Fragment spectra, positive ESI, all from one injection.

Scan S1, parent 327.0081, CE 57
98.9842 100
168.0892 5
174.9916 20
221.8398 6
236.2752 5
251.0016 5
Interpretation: Best ion formula, uncertain: C9H19Cl3O4P+. Estimated probability 0.80. Retention 6.7 min.
Chance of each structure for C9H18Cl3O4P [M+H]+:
Tris(2-chloropropyl) phosphate, CC(Cl)COP(=O)(OCC(C)Cl)OCC(C)Cl (0.38)
Tris(1-chloro-2-propyl)phosphate, CC(CCl)OP(=O)(OC(C)CCl)OC(C)CCl (0.17)
bis(1-chloropropan-2-yl) 2-chloropropyl phosphate, CC(Cl)COP(=O)(OC(C)CCl)OC(C)CCl (0.06)
1-chloropropan-2-yl bis(2-chloropropyl) phosphate, CC(Cl)COP(=O)(OCC(C)Cl)OC(C)CCl (0.04)
Tris(3-chloropropyl) phosphate, O=P(OCCCCl)(OCCCCl)OCCCCl (0.04)
something else (0.31)

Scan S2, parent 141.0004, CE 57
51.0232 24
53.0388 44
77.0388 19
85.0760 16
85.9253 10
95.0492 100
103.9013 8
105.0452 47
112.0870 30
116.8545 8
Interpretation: The ion is C6H5O2S+. Much of the strong signal is not assigned to this ion. Retention 6.7 min.

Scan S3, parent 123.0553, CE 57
51.9866 1
53.0389 5 C4H5+ loss of C2H2N2O
78.0337 3 C5H4N+ loss of CH3NO
80.0495 40 C5H6N+ loss of HNCO
96.0444 12 C5H6NO+ loss of HCN
123.0553 100 C6H7N2O+ precursor
Interpretation: Likely Nicotinamide, NC(=O)c1cccnc1 (C6H6N2O, [M+H]+). Class: Pyridines and derivatives. Estimated probability 0.88. Retention 6.7 min.
Chance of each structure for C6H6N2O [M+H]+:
Nicotinamide, NC(=O)c1cccnc1 (0.88)
something else (0.12)

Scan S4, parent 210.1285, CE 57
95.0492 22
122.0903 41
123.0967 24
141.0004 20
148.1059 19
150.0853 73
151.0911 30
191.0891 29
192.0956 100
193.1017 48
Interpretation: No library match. No confident formula. Retention 6.7 min.

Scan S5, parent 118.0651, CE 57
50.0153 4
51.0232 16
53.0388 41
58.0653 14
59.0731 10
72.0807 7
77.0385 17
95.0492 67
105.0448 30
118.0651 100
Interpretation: The ion is C8H8N+. Possibly formed in the source. Retention 6.8 min.

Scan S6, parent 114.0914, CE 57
69.0699 8 C5H9+ loss of CH3NO
79.0544 13 C6H7+ loss of H2O + NH3
96.0807 9 C6H10N+ loss of H2O
114.0914 100 C6H12NO+ precursor
Interpretation: Ion C6H12NO+, likely [M+H]+ of C6H11NO; structure open. Estimated probability 0.88. Retention 6.8 min.
Chance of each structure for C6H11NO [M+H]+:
Caprolactam, OC1=NCCCCC1 (0.35)
something else (0.65)

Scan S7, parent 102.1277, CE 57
55.9274 7
58.0653 14 C3H8N+ loss of C3H8
72.0810 9 C4H10N+ loss of C2H6
74.0966 20 C4H12N+ loss of C2H4
102.1278 100 C6H16N+ precursor
Interpretation: Likely Triethylamine, CCN(CC)CC (C6H15N, [M+H]+). Class: Organonitrogen compounds. Estimated probability 0.76. Retention 6.8 min.
Chance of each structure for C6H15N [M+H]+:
Triethylamine, CCN(CC)CC (0.76)
something else (0.24)

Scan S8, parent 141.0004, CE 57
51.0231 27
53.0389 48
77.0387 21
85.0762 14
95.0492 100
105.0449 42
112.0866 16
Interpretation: The ion is C6H5O2S+. Much of the strong signal is not assigned to this ion. Retention 6.8 min.

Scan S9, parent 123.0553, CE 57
53.0389 5 C4H5+ loss of C2H2N2O
67.0744 1
78.0339 3 C5H4N+ loss of CH3NO
80.0495 37 C5H6N+ loss of HNCO
96.0443 11 C5H6NO+ loss of HCN
101.9632 1
104.1301 1
117.0169 2
123.0553 100 C6H7N2O+ precursor
Interpretation: Likely Nicotinamide, NC(=O)c1cccnc1 (C6H6N2O, [M+H]+). Class: Pyridines and derivatives. Estimated probability 0.87. Retention 6.8 min.
Chance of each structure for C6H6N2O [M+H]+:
Nicotinamide, NC(=O)c1cccnc1 (0.87)
something else (0.13)

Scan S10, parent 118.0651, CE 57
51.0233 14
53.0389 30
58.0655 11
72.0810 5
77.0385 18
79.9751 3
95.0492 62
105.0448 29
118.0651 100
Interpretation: The ion is C8H8N+. Possibly formed in the source. Retention 6.8 min.

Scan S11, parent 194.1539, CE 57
58.0653 4 C3H8N+ loss of C9H12O
67.0542 5 C5H7+ loss of C7H13NO
70.0651 3 C4H8N+ loss of C8H12O
79.0543 4 C6H7+ loss of C6H13NO
81.0700 4 C6H9+ loss of C6H11NO
93.0697 3 C7H9+ loss of C5H11NO
98.0603 3 C5H8NO+ loss of C7H12
107.0492 13 C7H7O+ loss of C5H13N
135.0442 17
194.1539 100 C12H20NO+ precursor
Interpretation: Ion C12H20NO+, likely [M+H]+ of C12H19NO; structure open. Estimated probability 0.73. Retention 6.8 min.
Chance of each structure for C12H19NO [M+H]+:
1-azatricyclo[7.3.1.05,13]tridecan-2-one, O=C1CCC2CCCC3CCCN1C32 (0.17)
something else (0.83)

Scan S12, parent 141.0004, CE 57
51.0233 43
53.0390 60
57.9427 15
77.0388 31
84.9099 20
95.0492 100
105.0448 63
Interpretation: The ion is C6H5O2S+. Much of the strong signal is not assigned to this ion. Retention 6.9 min.

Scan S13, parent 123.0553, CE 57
53.0388 5 C4H5+ loss of C2H2N2O
78.0340 3 C5H4N+ loss of CH3NO
80.0495 48 C5H6N+ loss of HNCO
96.0443 14 C5H6NO+ loss of HCN
123.0553 100 C6H7N2O+ precursor
Interpretation: Likely Nicotinamide, NC(=O)c1cccnc1 (C6H6N2O, [M+H]+). Class: Pyridines and derivatives. Estimated probability 0.89. Retention 6.9 min.
Chance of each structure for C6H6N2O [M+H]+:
Nicotinamide, NC(=O)c1cccnc1 (0.89)
something else (0.11)

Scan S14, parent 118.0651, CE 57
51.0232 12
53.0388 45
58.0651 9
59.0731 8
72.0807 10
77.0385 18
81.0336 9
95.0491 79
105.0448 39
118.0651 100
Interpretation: The ion is C8H8N+. Retention 6.9 min.

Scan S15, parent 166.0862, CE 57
103.0542 22 C8H7+ loss of CH5NO2
120.0808 100 C8H10N+ loss of CH2O2
166.0869 5 C9H12NO2+ precursor
Interpretation: Ion C9H12NO2+, likely [M+H]+ of C9H11NO2; structure open. This scan alone may not settle the call. Estimated probability 0.91. Retention 6.9 min.
Chance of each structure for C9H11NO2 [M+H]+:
Phenylalanine, NC(Cc1ccccc1)C(=O)O (0.29)
Atrolactamide, CC(O)(C(N)=O)c1ccccc1 (0.04)
something else (0.67)

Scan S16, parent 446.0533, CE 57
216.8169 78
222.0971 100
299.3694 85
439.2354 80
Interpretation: Best ion formula, uncertain: C20H21BrN3O2S+. This scan alone may not settle the call. Much of the strong signal is not assigned to this ion. Retention 6.9 min.

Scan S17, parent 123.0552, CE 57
53.0388 3 C4H5+ loss of C2H2N2O
78.0339 2 C5H4N+ loss of CH3NO
78.9030 2
80.0495 46 C5H6N+ loss of HNCO
96.0443 15 C5H6NO+ loss of HCN
123.0553 100 C6H7N2O+ precursor
Interpretation: Likely Nicotinamide, NC(=O)c1cccnc1 (C6H6N2O, [M+H]+). Class: Pyridines and derivatives. Estimated probability 0.88. Retention 7.0 min.
Chance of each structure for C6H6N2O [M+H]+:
Nicotinamide, NC(=O)c1cccnc1 (0.88)
something else (0.12)

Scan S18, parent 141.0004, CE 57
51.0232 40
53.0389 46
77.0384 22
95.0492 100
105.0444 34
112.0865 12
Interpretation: The ion is C6H5O2S+. Much of the strong signal is not assigned to this ion. Retention 7.0 min.

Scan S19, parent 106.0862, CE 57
70.0612 10
70.0651 65 C4H8N+ loss of 2 H2O
88.0757 100 C4H10NO+ loss of H2O
106.0863 76 C4H12NO2+ precursor
Interpretation: [M+H]+ of C4H11NO2; best candidate, uncertain: Diethanolamine, OCCNCCO. Estimated probability 0.68. Retention 7.0 min.
Chance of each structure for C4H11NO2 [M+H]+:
Diethanolamine, OCCNCCO (0.68)
something else (0.32)

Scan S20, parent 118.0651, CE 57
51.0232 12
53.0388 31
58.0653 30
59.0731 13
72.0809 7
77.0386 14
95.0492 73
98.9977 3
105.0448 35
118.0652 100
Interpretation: Best ion formula, uncertain: C8H8N+. Retention 7.0 min.

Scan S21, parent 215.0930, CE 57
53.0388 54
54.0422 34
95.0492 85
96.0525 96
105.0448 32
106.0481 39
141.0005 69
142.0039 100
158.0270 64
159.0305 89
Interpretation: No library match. No confident formula. Precursor loses C4H8 to 159.0305. Fragments with one fitting formula: 105.0448 C6H5N2+, 95.0492 C6H7O+, 53.0388 C4H5+. Retention 7.0 min.

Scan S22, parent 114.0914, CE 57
66.8920 5
68.0498 6 C4H6N+ loss of C2H6O
69.0698 9 C5H9+ loss of CH3NO
79.0541 8 C6H7+ loss of H2O + NH3
80.0142 5
104.9053 5
114.0914 100 C6H12NO+ precursor
Interpretation: The ion is C6H12NO+. Estimated probability 1.00. Retention 7.0 min.
Chance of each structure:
Leucine, CC(C)CC(N)C(=O)O as [M+H-H2O]+ (0.30)
4-aminobicyclo[3.1.0]hexan-2-ol, NC1CC(O)C2CC12 as [M+H]+ (0.06)
Caprolactam, OC1=NCCCCC1 as [M+H]+ (0.03)
something else (0.61)

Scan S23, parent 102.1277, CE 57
58.0653 20 C3H8N+ loss of C3H8
60.0809 4 C3H10N+ loss of C3H6
74.0964 21 C4H12N+ loss of C2H4
102.1278 100 C6H16N+ precursor
Interpretation: Ion C6H16N+, likely [M+H]+ of C6H15N; structure open. Class: Organonitrogen compounds. Estimated probability 0.79. Retention 7.0 min.
Chance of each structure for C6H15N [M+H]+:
Triethylamine, CCN(CC)CC (0.39)
hexylamine, CCCCCCN (0.24)
something else (0.37)

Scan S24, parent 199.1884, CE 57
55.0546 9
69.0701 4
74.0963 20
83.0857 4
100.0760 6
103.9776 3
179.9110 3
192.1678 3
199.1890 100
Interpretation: [M+H]+ of C12H23NO; best candidate, uncertain: Azacyclotridecan-2-one, O=C1CCCCCCCCCCCN1. The selected precursor is its M+1 isotope peak. Estimated probability 0.61. Retention 7.0 min.

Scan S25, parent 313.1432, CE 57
65.0386 13 C5H5+
81.0290 5
91.0543 100 C7H7+
149.0235 30 C8H5O3+ loss of C11H16O
153.8698 5
Interpretation: [M+H]+ of C19H20O4; probably Benzyl butyl phthalate, CCCCOC(=O)c1ccccc1C(=O)OCc1ccccc1 or a near isomer. Class: Benzene and substituted derivatives. Estimated probability 0.84. Retention 7.0 min.
Chance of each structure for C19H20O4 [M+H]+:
Benzyl butyl phthalate, CCCCOC(=O)c1ccccc1C(=O)OCc1ccccc1 (0.84)
something else (0.16)

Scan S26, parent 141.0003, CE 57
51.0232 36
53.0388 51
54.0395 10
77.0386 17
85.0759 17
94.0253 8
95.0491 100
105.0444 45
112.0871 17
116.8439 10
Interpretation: The ion is C6H5O2S+. Much of the strong signal is not assigned to this ion. Retention 7.0 min.

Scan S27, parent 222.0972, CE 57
59.0858 56 C4H11+ loss of C4H5NO6
70.0652 90 C4H8N+ loss of C4H8O6
70.9615 52
84.0446 70 C4H6NO+ loss of C4H10O5
104.9208 55
126.0546 100 C6H8NO2+ loss of C2H8O4
Interpretation: Best ion formula, uncertain: C8H16NO6+. Estimated probability 0.78. Retention 7.0 min.
Chance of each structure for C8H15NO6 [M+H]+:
N-acetylglucosamine, CC(=O)NC1C(O)OC(CO)C(O)C1O (0.05)
CC(=O)OC1C(CO)OC(O)C(N)C1O (0.04)
NC1C(CO)OC(CC(=O)O)C(O)C1O (in silico) (0.04)
something else (0.87)

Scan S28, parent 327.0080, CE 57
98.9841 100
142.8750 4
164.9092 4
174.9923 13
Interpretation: Best ion formula, uncertain: C9H19Cl3O4P+. Estimated probability 0.80. Retention 7.0 min.
Chance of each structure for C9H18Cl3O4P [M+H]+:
Tris(2-chloropropyl) phosphate, CC(Cl)COP(=O)(OCC(C)Cl)OCC(C)Cl (0.38)
Tris(1-chloro-2-propyl)phosphate, CC(CCl)OP(=O)(OC(C)CCl)OC(C)CCl (0.17)
bis(1-chloropropan-2-yl) 2-chloropropyl phosphate, CC(Cl)COP(=O)(OC(C)CCl)OC(C)CCl (0.06)
1-chloropropan-2-yl bis(2-chloropropyl) phosphate, CC(Cl)COP(=O)(OCC(C)Cl)OC(C)CCl (0.04)
Tris(3-chloropropyl) phosphate, O=P(OCCCCl)(OCCCCl)OCCCCl (0.04)
something else (0.31)

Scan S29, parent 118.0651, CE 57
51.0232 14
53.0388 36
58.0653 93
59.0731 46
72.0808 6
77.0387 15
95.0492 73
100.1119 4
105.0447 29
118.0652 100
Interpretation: The ion is C8H8N+. Retention 7.0 min.

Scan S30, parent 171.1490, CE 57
52.8971 7
55.0545 34 C4H7+ loss of C5H12N2O
72.0444 100 C3H6NO+ loss of C6H13N
83.0854 24 C6H11+ loss of C3H8N2O
89.0710 59 C3H9N2O+ loss of C6H10
107.9945 8
171.1498 84 C9H19N2O+ precursor
Interpretation: Ion C9H19N2O+, likely [M+H]+ of C9H18N2O; structure open. Estimated probability 0.89. Retention 7.1 min.
Chance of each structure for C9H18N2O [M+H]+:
3-Cyclohexyl-1,1-dimethylurea, CN(C)C(=O)NC1CCCCC1 (0.28)
something else (0.72)

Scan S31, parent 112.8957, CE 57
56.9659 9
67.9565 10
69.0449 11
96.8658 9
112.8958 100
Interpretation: Likely inorganic or metal-containing ion. Estimated probability 0.65. Retention 7.1 min.

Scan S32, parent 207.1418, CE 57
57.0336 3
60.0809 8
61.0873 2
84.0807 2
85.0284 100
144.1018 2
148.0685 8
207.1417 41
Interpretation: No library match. Ranked ion formulas (unconfirmed): C10H23O2S+, score 0.11. Retention 7.1 min.

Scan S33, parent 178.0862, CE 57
77.0386 6 C6H5+ loss of C4H7NO2
78.8691 3
88.0214 11
104.0494 3 C7H6N+ loss of C3H6O2
132.0443 9 C8H6NO+ loss of C2H6O
178.0862 100 C10H12NO2+ precursor
Interpretation: The ion is C10H12NO2+. Estimated probability 0.99. Retention 7.1 min.

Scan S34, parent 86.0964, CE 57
56.0495 15 C3H6N+ loss of C2H6
57.0576 26
58.0652 7 C3H8N+ loss of C2H4
69.0700 65 C5H9+ loss of NH3
86.0965 100 C5H12N+ precursor
Interpretation: Ion C5H12N+, likely [M+H]+ of C5H11N; structure open. Estimated probability 0.82. Retention 7.1 min.

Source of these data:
Sample origin: Homo sapiens; Rickettsia parkeri
MS platform: Thermo Q Exactive HF hybrid Orbitrap
This injection: treatment: Rickettsia parkeri infection; time: 4 days; material: A549 cells; strain: A549; genotype: Rickettsia parkeri & human
Dataset: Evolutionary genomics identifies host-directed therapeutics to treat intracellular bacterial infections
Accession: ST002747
